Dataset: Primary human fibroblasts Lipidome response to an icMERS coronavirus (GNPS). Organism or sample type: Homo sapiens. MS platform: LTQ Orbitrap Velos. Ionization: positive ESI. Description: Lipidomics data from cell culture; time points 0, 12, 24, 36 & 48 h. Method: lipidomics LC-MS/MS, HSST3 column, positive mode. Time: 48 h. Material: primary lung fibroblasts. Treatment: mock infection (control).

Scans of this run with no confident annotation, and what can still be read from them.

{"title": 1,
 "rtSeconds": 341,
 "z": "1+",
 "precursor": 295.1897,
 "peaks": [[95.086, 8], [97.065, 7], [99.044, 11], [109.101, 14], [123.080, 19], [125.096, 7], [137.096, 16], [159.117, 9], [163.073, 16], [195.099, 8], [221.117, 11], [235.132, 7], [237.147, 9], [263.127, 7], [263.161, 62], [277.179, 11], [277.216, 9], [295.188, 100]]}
Likely formula C17H26O4 ([M+H]+, ion C17H27O4+).
Peak formulas, by exact mass: m/z 95.086 C7H11+; m/z 97.065 C6H9O+; m/z 99.044 C5H7O2+; m/z 109.101 C8H13+; m/z 123.080 C8H11O+; m/z 125.096 C8H13O+; m/z 137.096 C9H13O+; m/z 159.117 C12H15+; m/z 221.117 C13H17O3+ loss of C4H10O; m/z 235.132 C14H19O3+ loss of C3H8O; m/z 237.147 C14H21O3+ loss of C3H6O; m/z 277.179 C17H25O3+ loss of H2O; m/z 295.188 C17H27O4+ precursor

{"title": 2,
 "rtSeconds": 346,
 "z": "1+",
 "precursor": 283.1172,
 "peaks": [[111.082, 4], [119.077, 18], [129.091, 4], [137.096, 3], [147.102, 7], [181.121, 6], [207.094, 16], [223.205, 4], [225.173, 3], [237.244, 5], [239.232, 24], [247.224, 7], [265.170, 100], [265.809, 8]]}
Tentative composition C14H19O6+. A better scan would help confirm this. Some main peaks are unassigned, so the spectrum may be mixed.

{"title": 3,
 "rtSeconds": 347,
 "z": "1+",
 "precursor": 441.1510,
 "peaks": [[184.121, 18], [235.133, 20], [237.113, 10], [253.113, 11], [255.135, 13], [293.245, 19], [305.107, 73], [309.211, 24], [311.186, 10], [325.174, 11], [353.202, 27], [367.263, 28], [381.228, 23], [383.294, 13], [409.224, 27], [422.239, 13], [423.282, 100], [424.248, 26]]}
Ion formula C22H26NaO8+; adduct and structure open. A better scan would help confirm this. Some main peaks are unassigned, so the spectrum may be mixed.

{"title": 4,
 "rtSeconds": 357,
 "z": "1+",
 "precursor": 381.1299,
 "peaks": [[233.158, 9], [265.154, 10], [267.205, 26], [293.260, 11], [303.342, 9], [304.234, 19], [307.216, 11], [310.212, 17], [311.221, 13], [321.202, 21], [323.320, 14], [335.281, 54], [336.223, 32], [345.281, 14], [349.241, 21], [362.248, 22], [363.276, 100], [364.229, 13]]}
Tentative composition C20H22NaO6+. Some main peaks are unassigned, so the spectrum may be mixed.

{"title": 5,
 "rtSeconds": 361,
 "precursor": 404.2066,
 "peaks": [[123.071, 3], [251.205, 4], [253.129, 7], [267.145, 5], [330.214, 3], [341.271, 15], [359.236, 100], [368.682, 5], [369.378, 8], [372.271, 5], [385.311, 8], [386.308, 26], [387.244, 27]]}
Ion formula C22H30NO6+; adduct and structure open. A better scan would help confirm this. Some main peaks are unassigned, so the spectrum may be mixed.

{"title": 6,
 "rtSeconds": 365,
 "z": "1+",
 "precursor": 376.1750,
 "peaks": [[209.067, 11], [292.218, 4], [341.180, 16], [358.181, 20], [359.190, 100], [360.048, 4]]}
Tentative composition C20H26NO6+. A better scan would help confirm this. Some main peaks are unassigned, so the spectrum may be mixed.

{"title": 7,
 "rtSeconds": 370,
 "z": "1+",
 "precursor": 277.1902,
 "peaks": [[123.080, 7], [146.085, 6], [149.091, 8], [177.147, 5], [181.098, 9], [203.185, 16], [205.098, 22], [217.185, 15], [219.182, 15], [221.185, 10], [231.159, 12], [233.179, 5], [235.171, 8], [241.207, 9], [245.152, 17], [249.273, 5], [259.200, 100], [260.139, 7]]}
Ion formula C16H25N2O2+; adduct and structure open. A better scan would help confirm this. Some main peaks are unassigned, so the spectrum may be mixed.

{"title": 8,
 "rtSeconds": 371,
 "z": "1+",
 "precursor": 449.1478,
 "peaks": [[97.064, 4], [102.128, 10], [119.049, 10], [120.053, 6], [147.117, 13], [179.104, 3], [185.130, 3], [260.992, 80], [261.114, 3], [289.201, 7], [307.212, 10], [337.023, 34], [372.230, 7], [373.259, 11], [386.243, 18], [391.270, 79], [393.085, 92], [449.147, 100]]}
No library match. No formula scored well. Precursor loses C4H8 to 393.085. Small ions: 147.117 C11H15+, 102.128 C6H16N+.

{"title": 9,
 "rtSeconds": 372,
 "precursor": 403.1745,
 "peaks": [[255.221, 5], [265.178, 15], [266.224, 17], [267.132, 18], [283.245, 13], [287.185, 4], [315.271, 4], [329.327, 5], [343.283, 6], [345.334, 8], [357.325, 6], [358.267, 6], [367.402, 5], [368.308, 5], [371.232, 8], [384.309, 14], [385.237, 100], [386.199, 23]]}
Tentative composition C22H27O7+. Some main peaks are unassigned, so the spectrum may be mixed.

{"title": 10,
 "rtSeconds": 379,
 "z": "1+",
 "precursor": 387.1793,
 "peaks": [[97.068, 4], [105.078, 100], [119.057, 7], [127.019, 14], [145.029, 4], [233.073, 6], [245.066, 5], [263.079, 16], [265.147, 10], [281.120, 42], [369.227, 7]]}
Tentative composition C22H27O6+. A better scan would help confirm this. Some main peaks are unassigned, so the spectrum may be mixed.

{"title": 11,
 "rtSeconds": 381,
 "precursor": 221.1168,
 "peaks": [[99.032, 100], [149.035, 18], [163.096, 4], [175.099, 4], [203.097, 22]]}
Ion formula C13H17O3+; adduct and structure open. A better scan would help confirm this. Some main peaks are unassigned, so the spectrum may be mixed.

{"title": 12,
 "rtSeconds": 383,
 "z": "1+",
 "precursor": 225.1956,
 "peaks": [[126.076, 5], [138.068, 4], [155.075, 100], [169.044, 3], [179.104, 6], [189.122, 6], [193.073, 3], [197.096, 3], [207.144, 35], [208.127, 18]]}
Ion formula C13H25N2O+; adduct and structure open. A better scan would help confirm this. Some main peaks are unassigned, so the spectrum may be mixed.

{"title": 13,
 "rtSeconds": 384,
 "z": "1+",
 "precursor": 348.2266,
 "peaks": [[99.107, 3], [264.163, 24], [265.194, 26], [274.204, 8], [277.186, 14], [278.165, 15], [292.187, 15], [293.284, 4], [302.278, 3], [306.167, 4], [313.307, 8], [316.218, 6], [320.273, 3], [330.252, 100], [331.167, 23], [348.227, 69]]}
Tentative composition C19H30N3O3+. A better scan would help confirm this. Some main peaks are unassigned, so the spectrum may be mixed.

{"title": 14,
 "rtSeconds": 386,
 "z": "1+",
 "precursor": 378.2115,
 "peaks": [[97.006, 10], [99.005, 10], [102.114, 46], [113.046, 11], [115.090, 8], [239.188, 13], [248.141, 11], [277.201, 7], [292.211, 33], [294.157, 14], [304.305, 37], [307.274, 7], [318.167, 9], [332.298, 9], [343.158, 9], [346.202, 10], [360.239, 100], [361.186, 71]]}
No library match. No formula scored well. Precursor loses NH3 to 361.186, C3H2O3 to 292.211.

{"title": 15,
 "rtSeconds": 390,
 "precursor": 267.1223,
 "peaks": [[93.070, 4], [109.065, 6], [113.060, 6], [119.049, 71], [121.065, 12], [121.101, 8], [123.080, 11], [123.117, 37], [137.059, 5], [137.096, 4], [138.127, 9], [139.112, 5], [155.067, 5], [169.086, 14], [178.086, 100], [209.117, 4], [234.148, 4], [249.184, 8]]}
Tentative composition C14H19O5+.
Peak formulas, by exact mass: m/z 109.065 C7H9O+; m/z 113.060 C6H9O2+; m/z 119.049 C8H7O+; m/z 121.065 C8H9O+; m/z 121.101 C9H13+; m/z 123.080 C8H11O+; m/z 123.117 C9H15+; m/z 137.059 C8H9O2+; m/z 137.096 C9H13O+; m/z 139.112 C9H15O+; m/z 169.086 C9H13O3+ loss of C5H6O2

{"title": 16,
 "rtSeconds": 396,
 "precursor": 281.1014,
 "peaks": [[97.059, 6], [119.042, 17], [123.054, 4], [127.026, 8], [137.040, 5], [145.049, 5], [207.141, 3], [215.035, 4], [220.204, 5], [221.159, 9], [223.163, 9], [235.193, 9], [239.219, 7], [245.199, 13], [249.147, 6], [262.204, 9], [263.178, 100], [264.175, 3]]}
Tentative composition C14H17O6+. A better scan would help confirm this. Some main peaks are unassigned, so the spectrum may be mixed.

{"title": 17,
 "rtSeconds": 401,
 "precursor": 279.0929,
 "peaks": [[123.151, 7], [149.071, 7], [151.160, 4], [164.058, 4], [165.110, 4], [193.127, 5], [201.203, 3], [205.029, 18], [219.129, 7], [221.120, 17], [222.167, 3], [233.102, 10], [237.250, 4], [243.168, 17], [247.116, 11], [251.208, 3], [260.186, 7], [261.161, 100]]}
Tentative composition C18H16OP+. A better scan would help confirm this. Some main peaks are unassigned, so the spectrum may be mixed.

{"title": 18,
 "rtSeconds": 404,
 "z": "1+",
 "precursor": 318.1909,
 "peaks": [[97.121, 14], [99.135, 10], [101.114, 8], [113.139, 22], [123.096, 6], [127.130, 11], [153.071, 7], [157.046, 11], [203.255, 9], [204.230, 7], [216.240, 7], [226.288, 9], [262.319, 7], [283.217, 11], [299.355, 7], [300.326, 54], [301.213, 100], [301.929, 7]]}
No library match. No formula scored well.

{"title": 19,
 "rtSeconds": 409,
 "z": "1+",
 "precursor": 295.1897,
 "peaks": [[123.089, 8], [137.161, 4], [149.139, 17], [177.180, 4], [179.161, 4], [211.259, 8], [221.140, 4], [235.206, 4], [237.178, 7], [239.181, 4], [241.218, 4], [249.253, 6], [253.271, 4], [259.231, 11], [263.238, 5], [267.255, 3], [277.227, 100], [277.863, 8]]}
Ion formula C17H27O4+; adduct and structure open. A better scan would help confirm this. Some main peaks are unassigned, so the spectrum may be mixed.

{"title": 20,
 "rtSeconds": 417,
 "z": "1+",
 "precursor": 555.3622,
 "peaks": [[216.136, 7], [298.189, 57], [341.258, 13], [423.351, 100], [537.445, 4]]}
Tentative composition C29H51N2O8+. A better scan would help confirm this.

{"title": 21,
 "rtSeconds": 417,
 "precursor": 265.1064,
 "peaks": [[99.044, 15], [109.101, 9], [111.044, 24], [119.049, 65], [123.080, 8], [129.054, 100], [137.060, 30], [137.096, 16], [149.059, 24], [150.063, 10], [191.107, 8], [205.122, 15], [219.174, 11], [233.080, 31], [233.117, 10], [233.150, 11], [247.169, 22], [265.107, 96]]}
Tentative composition C14H17O5+.
Peak formulas, by exact mass: m/z 99.044 C5H7O2+; m/z 109.101 C8H13+; m/z 111.044 C6H7O2+; m/z 119.049 C8H7O+; m/z 123.080 C8H11O+; m/z 129.054 C6H9O3+; m/z 137.060 C8H9O2+; m/z 137.096 C9H13O+; m/z 149.059 C9H9O2+; m/z 191.107 C12H15O2+ loss of C2H2O3; m/z 233.080 C13H13O4+ loss of CH4O; m/z 265.107 C14H17O5+ precursor
Possible structures for C14H16O5 [M+H]+ (probability): 23% Cc1ccc(C(=O)OC2COC3C(O)COC23)cc1; 3% Cc1ccccc1C(=O)OC1COC2C(O)COC12 (in silico); 74% none of these

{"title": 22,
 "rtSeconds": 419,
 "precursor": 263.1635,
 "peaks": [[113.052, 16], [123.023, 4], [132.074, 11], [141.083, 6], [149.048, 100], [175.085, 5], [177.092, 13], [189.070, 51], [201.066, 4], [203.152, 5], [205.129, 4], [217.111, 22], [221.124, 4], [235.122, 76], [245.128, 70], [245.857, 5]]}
Ion formula C16H23O3+; adduct and structure open. A better scan would help confirm this. Some main peaks are unassigned, so the spectrum may be mixed.

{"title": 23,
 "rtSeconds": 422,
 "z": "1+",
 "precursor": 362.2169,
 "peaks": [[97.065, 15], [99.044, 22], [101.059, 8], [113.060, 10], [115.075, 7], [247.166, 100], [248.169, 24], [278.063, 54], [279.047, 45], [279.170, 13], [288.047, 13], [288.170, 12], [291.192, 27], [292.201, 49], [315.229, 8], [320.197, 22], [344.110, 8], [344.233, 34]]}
Tentative composition C17H32NO7+. The call may need more than this one scan.

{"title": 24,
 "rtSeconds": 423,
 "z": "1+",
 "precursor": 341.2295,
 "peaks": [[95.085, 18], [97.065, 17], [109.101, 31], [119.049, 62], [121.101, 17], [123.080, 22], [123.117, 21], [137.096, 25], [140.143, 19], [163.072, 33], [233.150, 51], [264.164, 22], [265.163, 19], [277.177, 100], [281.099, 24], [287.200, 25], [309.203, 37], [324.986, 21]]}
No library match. No formula scored well. Precursor loses CH4O to 309.203. Small ions: 140.143 C9H18N+, 123.117 C9H15+, 121.101 C9H13+, 109.101 C8H13+, 95.085 C7H11+.

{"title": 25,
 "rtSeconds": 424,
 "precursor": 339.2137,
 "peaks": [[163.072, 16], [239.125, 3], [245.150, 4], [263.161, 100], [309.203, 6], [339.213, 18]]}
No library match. Tentative formulas, best first: C17H32NaO5+, score 0.19.
